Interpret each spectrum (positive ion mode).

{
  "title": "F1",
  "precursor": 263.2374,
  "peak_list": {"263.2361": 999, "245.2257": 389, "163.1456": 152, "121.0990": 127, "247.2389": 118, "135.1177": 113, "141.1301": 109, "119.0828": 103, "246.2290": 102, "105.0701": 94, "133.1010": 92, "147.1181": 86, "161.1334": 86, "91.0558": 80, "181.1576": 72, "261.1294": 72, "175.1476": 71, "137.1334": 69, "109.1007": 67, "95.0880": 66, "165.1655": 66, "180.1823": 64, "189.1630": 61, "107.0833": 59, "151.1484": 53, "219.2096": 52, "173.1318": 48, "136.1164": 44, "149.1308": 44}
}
Neutral losses: H2O to 245.2257. Ion formula C18H31O+; adduct and structure open. Possibly formed in the source. Eluted at 652 s.

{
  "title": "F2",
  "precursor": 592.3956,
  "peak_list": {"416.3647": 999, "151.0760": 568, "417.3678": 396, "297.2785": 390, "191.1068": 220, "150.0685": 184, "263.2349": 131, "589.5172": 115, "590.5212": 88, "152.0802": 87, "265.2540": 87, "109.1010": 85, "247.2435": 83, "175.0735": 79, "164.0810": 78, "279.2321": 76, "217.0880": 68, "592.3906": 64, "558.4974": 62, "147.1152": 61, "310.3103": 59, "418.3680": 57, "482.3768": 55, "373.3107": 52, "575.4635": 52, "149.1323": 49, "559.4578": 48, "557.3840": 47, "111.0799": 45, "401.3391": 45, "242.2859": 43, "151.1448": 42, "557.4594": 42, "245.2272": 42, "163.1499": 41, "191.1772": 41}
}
Neutral losses: C6H8O6 to 416.3647. Low-mass fragments fit 109.1010 C8H13+. Tentative formulas, best first: C32H54N3O7+, score 0.22. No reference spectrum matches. Eluted at 651 s.

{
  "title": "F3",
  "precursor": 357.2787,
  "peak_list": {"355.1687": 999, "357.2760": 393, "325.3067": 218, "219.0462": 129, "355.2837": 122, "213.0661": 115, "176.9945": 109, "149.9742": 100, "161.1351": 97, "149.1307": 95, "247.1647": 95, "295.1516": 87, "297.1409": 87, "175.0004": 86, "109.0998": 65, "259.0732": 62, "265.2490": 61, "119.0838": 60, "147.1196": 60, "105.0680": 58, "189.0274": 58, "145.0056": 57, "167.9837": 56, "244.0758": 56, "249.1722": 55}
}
Ion formula C24H37O2+; adduct and structure open. This scan alone may not settle the call. Some main peaks are unassigned, so the spectrum may be mixed. Eluted at 624 s.

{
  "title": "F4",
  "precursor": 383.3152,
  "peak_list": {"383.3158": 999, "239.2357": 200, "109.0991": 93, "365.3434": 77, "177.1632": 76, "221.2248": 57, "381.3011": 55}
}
Ion formula probably C23H43O4+. This scan alone may not settle the call. Eluted at 652 s.

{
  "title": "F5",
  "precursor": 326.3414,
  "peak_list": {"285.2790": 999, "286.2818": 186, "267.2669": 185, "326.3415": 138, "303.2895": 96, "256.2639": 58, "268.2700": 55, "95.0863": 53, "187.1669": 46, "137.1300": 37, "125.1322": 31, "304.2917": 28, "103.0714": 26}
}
Neutral losses: C3H9N to 267.2669. Ion formula C21H44NO+; adduct and structure open. This scan alone may not settle the call. Some main peaks are unassigned, so the spectrum may be mixed. Eluted at 651 s.

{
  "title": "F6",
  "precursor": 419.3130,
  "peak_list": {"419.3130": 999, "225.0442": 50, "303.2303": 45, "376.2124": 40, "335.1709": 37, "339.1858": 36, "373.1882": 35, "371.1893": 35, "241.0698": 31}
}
Ion formula probably C26H43O4+. Possibly formed in the source. Eluted at 626 s.

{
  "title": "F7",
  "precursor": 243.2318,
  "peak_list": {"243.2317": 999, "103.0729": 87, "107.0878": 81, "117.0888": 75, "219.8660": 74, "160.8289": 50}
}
Ion C15H31O2+, likely [M+H]+ of C15H30O2; structure open. Eluted at 631 s.

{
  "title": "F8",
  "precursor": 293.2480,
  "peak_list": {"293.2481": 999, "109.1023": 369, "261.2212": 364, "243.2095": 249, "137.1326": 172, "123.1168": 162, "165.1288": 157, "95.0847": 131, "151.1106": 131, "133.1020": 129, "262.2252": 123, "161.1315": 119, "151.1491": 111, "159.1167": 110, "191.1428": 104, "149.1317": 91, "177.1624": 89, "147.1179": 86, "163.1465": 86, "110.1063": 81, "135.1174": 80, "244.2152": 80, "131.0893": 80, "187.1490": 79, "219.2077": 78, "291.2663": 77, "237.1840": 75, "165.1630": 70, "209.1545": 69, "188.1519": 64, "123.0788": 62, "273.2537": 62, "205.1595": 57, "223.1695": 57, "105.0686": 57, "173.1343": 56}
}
Neutral losses: CH4O to 261.2212, C4H8 to 237.1840. Ion formula C19H33O2+; adduct and structure open. Eluted at 620 s.

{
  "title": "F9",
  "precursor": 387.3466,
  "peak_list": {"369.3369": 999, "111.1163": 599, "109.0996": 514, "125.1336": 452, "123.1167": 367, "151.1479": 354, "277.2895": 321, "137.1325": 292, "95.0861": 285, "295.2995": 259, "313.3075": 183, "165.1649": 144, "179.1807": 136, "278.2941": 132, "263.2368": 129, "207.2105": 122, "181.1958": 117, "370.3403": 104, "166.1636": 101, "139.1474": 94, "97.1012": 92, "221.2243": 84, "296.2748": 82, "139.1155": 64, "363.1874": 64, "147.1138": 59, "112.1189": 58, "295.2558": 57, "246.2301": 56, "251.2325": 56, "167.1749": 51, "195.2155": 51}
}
Neutral losses: H2O to 369.3369. A weak lead: MG 20:0, C23H46O4, [M+H]+. Eluted at 635 s.

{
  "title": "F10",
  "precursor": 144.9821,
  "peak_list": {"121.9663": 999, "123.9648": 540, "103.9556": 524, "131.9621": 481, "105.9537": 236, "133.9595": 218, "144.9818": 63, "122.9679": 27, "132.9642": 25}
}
Likely inorganic or metal-containing ion. Eluted at 631 s.

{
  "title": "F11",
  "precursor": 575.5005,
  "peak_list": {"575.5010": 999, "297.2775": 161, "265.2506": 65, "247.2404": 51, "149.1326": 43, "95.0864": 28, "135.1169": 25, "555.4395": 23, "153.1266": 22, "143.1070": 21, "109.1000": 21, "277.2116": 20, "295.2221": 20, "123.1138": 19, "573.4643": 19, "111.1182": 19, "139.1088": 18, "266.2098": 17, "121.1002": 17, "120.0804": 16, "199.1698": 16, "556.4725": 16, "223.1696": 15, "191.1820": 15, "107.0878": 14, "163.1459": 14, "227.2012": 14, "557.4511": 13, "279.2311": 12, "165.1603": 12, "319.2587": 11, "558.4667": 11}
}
Low-mass fragments fit 149.1326 C11H17+, 135.1169 C10H15+, 95.0864 C7H11+. No formula scored well. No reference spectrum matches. Eluted at 639 s.

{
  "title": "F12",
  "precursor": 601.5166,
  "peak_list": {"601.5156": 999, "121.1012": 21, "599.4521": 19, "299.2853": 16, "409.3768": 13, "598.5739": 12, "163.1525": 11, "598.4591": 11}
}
Ion formula C37H70NaO4+; adduct and structure open. Another ion of the same compound would help confirm this. Eluted at 625 s.

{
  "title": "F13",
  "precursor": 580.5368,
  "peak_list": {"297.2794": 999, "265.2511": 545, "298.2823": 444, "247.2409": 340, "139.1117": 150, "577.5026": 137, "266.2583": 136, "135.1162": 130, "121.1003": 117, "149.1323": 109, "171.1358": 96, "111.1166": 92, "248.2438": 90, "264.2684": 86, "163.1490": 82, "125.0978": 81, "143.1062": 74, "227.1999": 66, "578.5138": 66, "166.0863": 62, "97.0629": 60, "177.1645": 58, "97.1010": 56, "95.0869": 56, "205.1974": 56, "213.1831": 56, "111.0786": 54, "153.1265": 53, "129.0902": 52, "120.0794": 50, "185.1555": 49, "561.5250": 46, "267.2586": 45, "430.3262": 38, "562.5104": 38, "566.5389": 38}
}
Low-mass fragments fit 149.1323 C11H17+, 135.1162 C10H15+, 111.1166 C8H15+. No formula scored well. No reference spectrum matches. Eluted at 629 s.

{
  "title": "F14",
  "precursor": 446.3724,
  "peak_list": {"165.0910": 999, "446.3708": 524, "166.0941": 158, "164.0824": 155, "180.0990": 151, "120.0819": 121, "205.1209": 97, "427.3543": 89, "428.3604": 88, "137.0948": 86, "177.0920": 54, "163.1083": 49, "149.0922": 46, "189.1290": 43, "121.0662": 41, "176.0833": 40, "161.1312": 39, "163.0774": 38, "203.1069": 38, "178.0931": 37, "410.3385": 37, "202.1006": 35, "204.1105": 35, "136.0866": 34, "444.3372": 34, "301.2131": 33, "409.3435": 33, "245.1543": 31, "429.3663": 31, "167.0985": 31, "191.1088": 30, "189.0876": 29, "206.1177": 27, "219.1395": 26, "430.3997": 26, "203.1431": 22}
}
Tentative formulas, best first: C27H48N3O2+, score 0.20. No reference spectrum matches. Eluted at 652 s.

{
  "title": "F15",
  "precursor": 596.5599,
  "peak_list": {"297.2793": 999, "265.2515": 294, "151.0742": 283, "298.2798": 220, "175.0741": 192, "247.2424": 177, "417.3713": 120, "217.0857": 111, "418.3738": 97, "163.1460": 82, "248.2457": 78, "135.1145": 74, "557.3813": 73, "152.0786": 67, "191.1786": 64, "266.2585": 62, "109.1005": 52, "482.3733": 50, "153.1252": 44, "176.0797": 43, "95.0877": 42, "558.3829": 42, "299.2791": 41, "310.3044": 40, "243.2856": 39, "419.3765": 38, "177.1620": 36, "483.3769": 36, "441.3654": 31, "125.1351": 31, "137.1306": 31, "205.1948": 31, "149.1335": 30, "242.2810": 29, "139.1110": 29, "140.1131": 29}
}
Low-mass fragments fit 109.1005 C8H13+. Tentative formulas, best first: C37H74NO4+, score 0.44. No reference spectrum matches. Eluted at 649 s.

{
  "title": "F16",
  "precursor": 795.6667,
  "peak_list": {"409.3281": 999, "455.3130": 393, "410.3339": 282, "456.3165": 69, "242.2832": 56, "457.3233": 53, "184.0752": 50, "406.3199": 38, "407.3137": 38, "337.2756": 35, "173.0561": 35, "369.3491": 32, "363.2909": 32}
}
A weak lead: MG 20:0, C23H46O4, [2M+Na]+. Another ion of the same compound would help confirm this. Eluted at 636 s.

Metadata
Source: Homo sapiens
Mass spectrometer: maXis
Study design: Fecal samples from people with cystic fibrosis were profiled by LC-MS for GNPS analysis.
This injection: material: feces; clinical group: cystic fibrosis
Dataset: CF Fecal study
MassIVE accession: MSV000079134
